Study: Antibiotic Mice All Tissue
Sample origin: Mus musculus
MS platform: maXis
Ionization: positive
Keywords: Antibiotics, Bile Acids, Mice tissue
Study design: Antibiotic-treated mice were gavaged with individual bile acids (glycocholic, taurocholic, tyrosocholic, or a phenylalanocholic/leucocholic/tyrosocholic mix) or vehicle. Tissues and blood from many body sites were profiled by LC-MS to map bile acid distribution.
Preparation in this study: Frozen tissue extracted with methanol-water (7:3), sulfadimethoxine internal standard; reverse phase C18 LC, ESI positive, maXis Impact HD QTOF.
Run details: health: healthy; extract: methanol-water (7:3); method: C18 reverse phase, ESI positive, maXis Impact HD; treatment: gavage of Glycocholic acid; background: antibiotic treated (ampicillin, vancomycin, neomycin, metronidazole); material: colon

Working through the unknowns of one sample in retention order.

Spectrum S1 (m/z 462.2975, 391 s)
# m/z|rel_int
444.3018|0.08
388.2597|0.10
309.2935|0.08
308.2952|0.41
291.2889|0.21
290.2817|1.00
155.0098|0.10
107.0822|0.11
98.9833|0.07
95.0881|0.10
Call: Tentative composition C23H45NO6P+. A better scan would help confirm this.

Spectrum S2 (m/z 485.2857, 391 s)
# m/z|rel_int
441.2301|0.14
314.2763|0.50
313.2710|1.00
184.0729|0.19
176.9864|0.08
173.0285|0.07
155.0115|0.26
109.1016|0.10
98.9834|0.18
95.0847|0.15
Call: Composition C22H46O9P+; not identified further. A better scan would help confirm this.

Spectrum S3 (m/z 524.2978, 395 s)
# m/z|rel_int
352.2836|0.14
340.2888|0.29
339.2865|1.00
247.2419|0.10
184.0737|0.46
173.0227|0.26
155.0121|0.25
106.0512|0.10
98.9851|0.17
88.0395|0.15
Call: A weak lead: LPS 18:1, C24H46NO9P, [M+H]+.
Peaks:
  m/z 88.0395 C3H6NO2+
  m/z 184.0737 C5H15NO4P+
  m/z 247.2419 C18H31+
  m/z 339.2865 C21H39O3+
  m/z 352.2836 C21H38NO3+

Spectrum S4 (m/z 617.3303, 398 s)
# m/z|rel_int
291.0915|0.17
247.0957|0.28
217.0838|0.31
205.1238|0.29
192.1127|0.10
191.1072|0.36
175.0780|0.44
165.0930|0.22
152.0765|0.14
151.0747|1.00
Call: No formula scored well. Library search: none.

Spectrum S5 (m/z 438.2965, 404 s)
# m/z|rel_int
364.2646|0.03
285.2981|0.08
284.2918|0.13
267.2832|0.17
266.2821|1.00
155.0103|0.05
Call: A weak lead: LPE O-16:1, C21H44NO6P, [M+H]+. A better scan would help confirm this.
Peaks:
  m/z 155.0103 C3H8O5P+
  m/z 266.2821 C18H36N+

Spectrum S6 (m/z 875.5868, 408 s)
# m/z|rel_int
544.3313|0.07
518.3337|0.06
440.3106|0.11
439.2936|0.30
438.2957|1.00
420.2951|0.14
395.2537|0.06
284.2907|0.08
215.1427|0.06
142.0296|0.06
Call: Tentative composition C42H89N2O12P2+. This ion alone may not settle the call.
Peaks:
  m/z 438.2957 C21H45NO6P+
  m/z 440.3106 C21H47NO6P+
  m/z 518.3337 C23H54NO7P2+

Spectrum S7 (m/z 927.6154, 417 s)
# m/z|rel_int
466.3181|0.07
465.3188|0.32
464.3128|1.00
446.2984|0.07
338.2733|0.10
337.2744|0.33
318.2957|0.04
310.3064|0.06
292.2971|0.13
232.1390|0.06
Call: A weak lead: LPE O-18:2, C23H46NO6P, [2M+H]+. This ion alone may not settle the call.

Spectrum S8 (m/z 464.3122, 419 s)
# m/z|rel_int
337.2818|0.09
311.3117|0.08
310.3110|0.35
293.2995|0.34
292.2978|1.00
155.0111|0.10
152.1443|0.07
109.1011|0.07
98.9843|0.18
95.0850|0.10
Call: A weak lead: LPE O-18:2, C23H46NO6P, [M+H]+. A better scan would help confirm this.
Peaks:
  m/z 95.0850 C7H11+
  m/z 98.9843 H4O4P+
  m/z 109.1011 C8H13+
  m/z 292.2978 C20H38N+
  m/z 310.3110 C20H40NO+

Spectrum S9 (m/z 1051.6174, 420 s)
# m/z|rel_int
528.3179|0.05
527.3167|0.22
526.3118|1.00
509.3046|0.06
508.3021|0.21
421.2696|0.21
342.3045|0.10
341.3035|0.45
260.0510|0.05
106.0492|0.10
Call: Composition C48H97N2O18P2+; not identified further. Some main peaks are unassigned, so the spectrum may be mixed.

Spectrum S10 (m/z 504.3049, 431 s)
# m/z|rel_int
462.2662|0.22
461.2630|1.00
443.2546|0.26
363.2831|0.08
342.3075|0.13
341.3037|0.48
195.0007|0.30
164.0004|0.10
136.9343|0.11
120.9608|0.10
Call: Likely the lipid LPE 18:0 (C23H48NO7P, [M+Na]+). A better scan would help confirm this.
Peaks:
  m/z 341.3037 C21H41O3+
  m/z 461.2630 C21H43NaO7P+ (C2H5N lost)

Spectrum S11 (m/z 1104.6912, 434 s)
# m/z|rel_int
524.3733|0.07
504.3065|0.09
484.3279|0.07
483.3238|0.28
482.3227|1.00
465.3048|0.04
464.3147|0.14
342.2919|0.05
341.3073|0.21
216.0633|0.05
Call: Tentative composition C56H104N3O14P2+. This ion alone may not settle the call.
Peaks:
  m/z 216.0633 C5H15NO6P+

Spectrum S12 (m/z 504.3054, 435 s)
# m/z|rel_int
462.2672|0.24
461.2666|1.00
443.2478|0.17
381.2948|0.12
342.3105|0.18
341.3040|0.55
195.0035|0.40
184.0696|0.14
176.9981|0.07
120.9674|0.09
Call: Composition C23H48NNaO7P+; not identified further. A better scan would help confirm this.

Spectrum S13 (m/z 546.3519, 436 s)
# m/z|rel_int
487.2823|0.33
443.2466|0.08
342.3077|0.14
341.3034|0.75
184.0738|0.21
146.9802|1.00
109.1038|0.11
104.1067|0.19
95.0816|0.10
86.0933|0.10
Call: Composition C26H54NNaO7P+; not identified further. A better scan would help confirm this.

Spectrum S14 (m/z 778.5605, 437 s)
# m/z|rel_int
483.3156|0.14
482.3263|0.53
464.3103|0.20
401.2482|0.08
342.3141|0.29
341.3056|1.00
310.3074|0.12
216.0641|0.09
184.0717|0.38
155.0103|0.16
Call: Ion C41H81NO10P+, likely [M+H]+ of C41H80NO10P; structure open. Likely class: Glycerophospholipids.
Peaks:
  m/z 155.0103 C3H8O5P+
  m/z 184.0717 C5H15NO4P+
  m/z 216.0641 C12H10NO3+
  m/z 341.3056 C21H41O3+
  m/z 342.3141 C24H40N+
  m/z 401.2482 C28H33O2+
  m/z 464.3103 C23H47NO6P+

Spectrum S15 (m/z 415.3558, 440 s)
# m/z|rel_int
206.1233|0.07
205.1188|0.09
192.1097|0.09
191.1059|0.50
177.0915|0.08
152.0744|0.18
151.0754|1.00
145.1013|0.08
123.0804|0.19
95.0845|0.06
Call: Ranked ion formulas (unconfirmed): C28H47O2+ (score 0.75, explains 47%). Under C28H47O2+: fragments: 191.1059 C12H15O2+, 151.0754 C9H11O2+, 145.1013 C11H13+, 123.0804 C8H11O+, 95.0845 C7H11+. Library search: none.
